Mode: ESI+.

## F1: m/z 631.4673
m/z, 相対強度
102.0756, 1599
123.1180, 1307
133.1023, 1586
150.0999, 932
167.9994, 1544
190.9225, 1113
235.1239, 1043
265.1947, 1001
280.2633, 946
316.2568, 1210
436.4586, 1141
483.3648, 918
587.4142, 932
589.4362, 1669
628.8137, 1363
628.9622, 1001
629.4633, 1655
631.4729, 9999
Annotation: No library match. Formula: undetermined. Small ions: 133.1023 C10H13+, 123.1180 C9H15+. RT 10.9 min.

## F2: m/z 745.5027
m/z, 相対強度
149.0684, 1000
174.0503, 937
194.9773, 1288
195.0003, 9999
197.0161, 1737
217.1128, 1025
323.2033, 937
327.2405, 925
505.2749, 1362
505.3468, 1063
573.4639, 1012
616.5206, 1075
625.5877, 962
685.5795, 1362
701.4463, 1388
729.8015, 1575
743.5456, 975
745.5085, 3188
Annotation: Ion formula probably C38H75NaO10P+. RT 10.9 min.

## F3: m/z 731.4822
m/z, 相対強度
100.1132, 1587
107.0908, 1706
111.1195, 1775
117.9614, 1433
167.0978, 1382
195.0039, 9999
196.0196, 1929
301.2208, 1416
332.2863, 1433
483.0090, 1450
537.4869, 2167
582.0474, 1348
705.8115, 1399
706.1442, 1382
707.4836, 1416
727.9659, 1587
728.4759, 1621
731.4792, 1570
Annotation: Ion formula probably C37H73NaO10P+. RT 11.0 min.

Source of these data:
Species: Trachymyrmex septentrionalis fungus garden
Acquired on: maXis
Method: reverse phase C18, ESI positive, maXis Q-TOF
Material: fungus garden
Extract: dichloromethane-methanol 2:1
Latitude and longitude as deposited: 35.88 N, 78.76 W
Data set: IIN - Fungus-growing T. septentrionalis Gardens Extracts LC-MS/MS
Tags: Trachymyrmex septentrionalis, Fungus-growing ants
MassIVE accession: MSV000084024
